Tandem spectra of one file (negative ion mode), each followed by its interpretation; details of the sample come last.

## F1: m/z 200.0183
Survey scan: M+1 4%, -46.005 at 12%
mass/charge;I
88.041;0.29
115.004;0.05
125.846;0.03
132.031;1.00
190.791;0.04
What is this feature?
Ion formula probably C5H7NNaO6-. Another ion of the same compound would help confirm this. Confidence 0.84. Observed at 18.0 min. Collision energy 37.
Assigned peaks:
132.031: C4H6NO4- (loss of CHNaO2)
115.004: C4H3O4- (loss of CH4NNaO2)
88.041: C3H6NO2-

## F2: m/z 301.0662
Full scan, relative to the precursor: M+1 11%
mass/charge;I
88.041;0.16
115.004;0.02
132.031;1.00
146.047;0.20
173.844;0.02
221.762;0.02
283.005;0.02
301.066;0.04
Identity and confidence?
Unassigned. Observed at 18.0 min. Collision energy 37.

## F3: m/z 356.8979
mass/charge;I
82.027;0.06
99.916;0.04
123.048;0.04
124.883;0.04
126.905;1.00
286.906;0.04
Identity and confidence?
Likely inorganic or metal-containing ion. Confidence 0.65. Observed at 18.0 min. Collision energy 37.

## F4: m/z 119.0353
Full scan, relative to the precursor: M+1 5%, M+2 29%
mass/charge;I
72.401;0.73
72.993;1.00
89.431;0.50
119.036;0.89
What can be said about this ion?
Composition C4H7O4-; not identified further. A better scan would help confirm this. Observed at 18.5 min. Collision energy 37.

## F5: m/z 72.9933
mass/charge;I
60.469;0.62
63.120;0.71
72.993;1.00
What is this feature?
Ion formula probably C2HO3-. Possibly formed in the source. Some main peaks are unassigned, so the spectrum may be mixed. Observed at 18.0 min. Collision energy 37.

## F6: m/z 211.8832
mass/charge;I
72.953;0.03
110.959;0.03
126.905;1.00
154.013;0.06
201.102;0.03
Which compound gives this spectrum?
Likely inorganic or metal-containing ion. Confidence 0.65. Observed at 18.6 min. Collision energy 37.

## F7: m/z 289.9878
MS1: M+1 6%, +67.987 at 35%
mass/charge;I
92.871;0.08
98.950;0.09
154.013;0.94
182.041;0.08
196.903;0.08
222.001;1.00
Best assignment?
Probably not a sample metabolite as such: salt cluster ion, C6H3NO4F6Na-. A better scan would help confirm this. Confidence 0.95. Observed at 18.1 min. Collision energy 37.

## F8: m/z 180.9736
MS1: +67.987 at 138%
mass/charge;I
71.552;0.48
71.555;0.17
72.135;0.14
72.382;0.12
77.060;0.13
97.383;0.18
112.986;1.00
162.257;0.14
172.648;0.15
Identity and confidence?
Ion formula probably C3HF3NaO4-. Another ion of the same compound would help confirm this. Some main peaks are unassigned, so the spectrum may be mixed. Observed at 18.7 min. Collision energy 37.

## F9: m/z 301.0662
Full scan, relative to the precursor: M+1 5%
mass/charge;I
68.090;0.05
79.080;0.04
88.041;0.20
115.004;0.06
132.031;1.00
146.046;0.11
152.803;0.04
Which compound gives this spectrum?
No confident match or formula. Observed at 18.4 min. Collision energy 37.

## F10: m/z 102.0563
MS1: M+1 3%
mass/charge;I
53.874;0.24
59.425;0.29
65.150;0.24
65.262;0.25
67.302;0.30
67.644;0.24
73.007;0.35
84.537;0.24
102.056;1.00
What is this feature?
Composition C4H8NO2-; not identified further. Possibly formed in the source. Some main peaks are unassigned, so the spectrum may be mixed. Observed at 18.1 min. Collision energy 37.

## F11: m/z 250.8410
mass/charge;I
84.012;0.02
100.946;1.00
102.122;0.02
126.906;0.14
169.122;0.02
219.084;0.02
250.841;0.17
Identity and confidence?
Likely inorganic or metal-containing ion. Confidence 0.65. Observed at 18.7 min. Collision energy 37.

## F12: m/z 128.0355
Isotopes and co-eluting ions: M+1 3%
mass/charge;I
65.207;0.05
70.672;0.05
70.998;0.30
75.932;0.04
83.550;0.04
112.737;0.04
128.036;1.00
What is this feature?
Ion formula probably C5H6NO3-. Another ion of the same compound would help confirm this. Observed at 18.2 min. Collision energy 37.

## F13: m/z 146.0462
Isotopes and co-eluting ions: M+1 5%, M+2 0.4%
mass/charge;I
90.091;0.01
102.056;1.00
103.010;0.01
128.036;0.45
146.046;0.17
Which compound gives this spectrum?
Likely glutamic acid, NC(CCC(=O)O)C(=O)O (C5H9NO4, [M-H]-). Confidence 0.90. Observed at 18.1 min. Collision energy 37.
Assigned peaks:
146.046: C5H8NO4- (precursor)
128.036: C5H6NO3- (loss of H2O)
102.056: C4H8NO2- (loss of CO2)
Ranked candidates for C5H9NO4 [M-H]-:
glutamic acid, NC(CCC(=O)O)C(=O)O (0.90)
something else (0.10)

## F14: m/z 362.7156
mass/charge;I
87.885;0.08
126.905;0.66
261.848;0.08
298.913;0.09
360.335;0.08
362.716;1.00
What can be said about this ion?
Likely inorganic or metal-containing ion. Confidence 0.65. Observed at 18.6 min. Collision energy 37.

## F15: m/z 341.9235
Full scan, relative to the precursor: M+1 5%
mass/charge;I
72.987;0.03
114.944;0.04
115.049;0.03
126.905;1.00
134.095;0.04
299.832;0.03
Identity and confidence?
Likely inorganic or metal-containing ion. Confidence 0.65. Observed at 18.0 min. Collision energy 37.

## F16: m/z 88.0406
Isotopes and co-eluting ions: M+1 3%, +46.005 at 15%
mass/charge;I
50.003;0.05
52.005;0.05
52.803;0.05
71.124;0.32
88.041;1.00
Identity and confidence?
Composition C3H6NO2-; not identified further. Possibly formed in the source. Observed at 18.4 min. Collision energy 37.

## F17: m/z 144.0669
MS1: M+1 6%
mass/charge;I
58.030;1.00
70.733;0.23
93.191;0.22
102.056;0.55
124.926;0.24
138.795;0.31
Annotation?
C6H10NO3-; most likely C6H11NO3 as [M-H]-. No structure assigned. Confidence 0.96. Observed at 18.2 min. Collision energy 37.
Assigned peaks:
102.056: C4H8NO2- (loss of C2H2O)
58.030: C2H4NO- (loss of C4H6O2)
Ranked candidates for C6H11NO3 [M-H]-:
4-acetamidobutanoate, CC(=O)NCCCC(=O)O (0.43)
2-acetamidobutanoic acid, CCC(NC(C)=O)C(=O)O (0.23)
something else (0.34)

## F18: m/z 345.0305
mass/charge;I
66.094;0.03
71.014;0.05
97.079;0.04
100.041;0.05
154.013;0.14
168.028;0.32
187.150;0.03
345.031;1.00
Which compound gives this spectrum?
No confident match or formula. Observed at 18.1 min. Collision energy 37.

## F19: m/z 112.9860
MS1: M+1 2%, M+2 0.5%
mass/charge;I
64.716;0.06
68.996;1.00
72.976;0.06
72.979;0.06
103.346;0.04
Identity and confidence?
Composition C2F3O2-; not identified further. Possibly formed in the source. Confidence 0.97. Observed at 18.1 min. Collision energy 37.
Assigned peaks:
68.996: CF3- (loss of CO2)

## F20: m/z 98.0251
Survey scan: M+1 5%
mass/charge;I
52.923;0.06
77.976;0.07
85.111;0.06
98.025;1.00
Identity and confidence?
Composition C4H4NO2-; not identified further. Observed at 18.7 min. Collision energy 37.

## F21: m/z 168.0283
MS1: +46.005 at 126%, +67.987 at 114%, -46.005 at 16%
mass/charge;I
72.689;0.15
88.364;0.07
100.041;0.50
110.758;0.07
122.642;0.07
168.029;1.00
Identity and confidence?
Composition C5H7NNaO4-; not identified further. Another ion of the same compound would help confirm this. Confidence 0.98. Observed at 18.2 min. Collision energy 37.
Assigned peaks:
168.029: C5H7NNaO4- (precursor)
100.041: C4H6NO2- (loss of CHNaO2)

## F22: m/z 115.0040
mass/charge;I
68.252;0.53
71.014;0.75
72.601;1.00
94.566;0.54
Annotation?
Composition C4H3O4-; not identified further. A better scan would help confirm this. The spectrum may be mixed. Observed at 18.1 min. Collision energy 37.

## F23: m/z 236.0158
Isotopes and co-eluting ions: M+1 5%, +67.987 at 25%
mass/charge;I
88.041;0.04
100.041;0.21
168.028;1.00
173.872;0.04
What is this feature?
Probably not a sample metabolite as such: salt cluster ion, C6H8NO6Na2-. A better scan would help confirm this. Confidence 0.95. Observed at 18.1 min. Collision energy 37.

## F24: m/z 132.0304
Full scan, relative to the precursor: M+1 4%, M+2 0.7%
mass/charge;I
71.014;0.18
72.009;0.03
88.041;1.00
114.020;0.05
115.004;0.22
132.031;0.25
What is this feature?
Composition C4H6NO4-; not identified further. A better scan would help confirm this. Confidence 0.93. Observed at 18.3 min. Collision energy 37.
Assigned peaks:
132.031: C4H6NO4- (precursor)
115.004: C4H3O4- (loss of NH3)
114.020: C4H4NO3- (loss of H2O)
88.041: C3H6NO2- (loss of CO2)
71.014: C3H3O2- (loss of CH3NO2)

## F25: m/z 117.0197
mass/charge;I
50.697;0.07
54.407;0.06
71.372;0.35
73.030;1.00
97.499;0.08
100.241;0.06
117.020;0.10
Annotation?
Composition C4H5O4-; not identified further. A better scan would help confirm this. Confidence 0.98. The spectrum may be mixed. Observed at 18.2 min. Collision energy 37.
Assigned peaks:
117.020: C4H5O4- (precursor)
73.030: C3H5O2- (loss of CO2)

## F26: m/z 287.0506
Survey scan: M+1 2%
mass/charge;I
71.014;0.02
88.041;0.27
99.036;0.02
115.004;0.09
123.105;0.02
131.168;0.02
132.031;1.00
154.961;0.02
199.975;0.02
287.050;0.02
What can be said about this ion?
No annotation. Observed at 18.0 min. Collision energy 37.

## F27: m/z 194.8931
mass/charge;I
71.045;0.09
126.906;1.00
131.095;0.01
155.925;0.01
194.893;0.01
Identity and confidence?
Likely inorganic or metal-containing ion. Confidence 0.65. Observed at 18.2 min. Collision energy 37.

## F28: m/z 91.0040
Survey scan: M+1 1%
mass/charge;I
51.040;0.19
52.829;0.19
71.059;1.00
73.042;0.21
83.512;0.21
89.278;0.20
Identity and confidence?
Ion formula probably C2H3O4-. Some main peaks are unassigned, so the spectrum may be mixed. Observed at 18.5 min. Collision energy 37.

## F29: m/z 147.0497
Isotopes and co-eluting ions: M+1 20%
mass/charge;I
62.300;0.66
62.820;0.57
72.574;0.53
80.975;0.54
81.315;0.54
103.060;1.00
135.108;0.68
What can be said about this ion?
Composition C5H8NO4-; not identified further. The selected precursor is its M+1 isotope peak. Observed at 18.3 min. Collision energy 37.

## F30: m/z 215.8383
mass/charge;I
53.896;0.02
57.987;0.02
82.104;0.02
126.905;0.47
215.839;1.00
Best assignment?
Likely inorganic or metal-containing ion. Confidence 0.65. Observed at 18.0 min. Collision energy 37.

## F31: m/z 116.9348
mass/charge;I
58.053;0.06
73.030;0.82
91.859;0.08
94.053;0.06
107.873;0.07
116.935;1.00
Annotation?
Ion formula probably C3H2Br-. The spectrum may be mixed. Observed at 18.3 min. Collision energy 37.

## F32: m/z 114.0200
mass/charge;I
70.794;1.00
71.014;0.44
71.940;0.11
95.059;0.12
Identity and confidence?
C4H4NO3-; most likely C4H5NO3 as [M-H]-. No structure assigned. Some main peaks are unassigned, so the spectrum may be mixed. Observed at 18.3 min. Collision energy 37.

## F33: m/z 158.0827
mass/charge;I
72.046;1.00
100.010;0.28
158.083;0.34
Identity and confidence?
C7H12NO3-; most likely C7H13NO3 as [M-H]-. No structure assigned. Confidence 0.81. Observed at 18.5 min. Collision energy 37.
Assigned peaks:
158.083: C7H12NO3- (precursor)
72.046: C3H6NO- (loss of C4H6O2)

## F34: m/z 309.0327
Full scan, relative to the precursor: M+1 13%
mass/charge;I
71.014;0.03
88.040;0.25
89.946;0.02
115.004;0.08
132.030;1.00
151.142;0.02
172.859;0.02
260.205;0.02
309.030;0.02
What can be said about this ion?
Ranked ion formulas (unconfirmed): C13H7F2N2O5- (score 0.27, explains 78%). Observed at 18.5 min. Collision energy 37.

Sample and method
Species: Mus musculus
Instrument: Thermo Q Exactive Plus Orbitrap
Preparation in this study: Hepatocytes extracted on dry ice with 80:20 methanol:water, dried, reconstituted in acetonitrile:methanol:water; mixed mode HILICpak VT50 2D column, Q Exactive Plus, negative ESI, full MS 65-975 m/z.
Sample metadata: time: 60 min after glutamine; genotype: wild type; treatment: 5 mM glutamine resupply after glutamine-free medium; material: primary hepatocytes; chromatography: Other; HILICpak VT50 2D column (150 mm x 2.0 mm, 5 µm particle size, Shodex, Japan)
Project: GLS2KO vs WT mouse hepatocytes
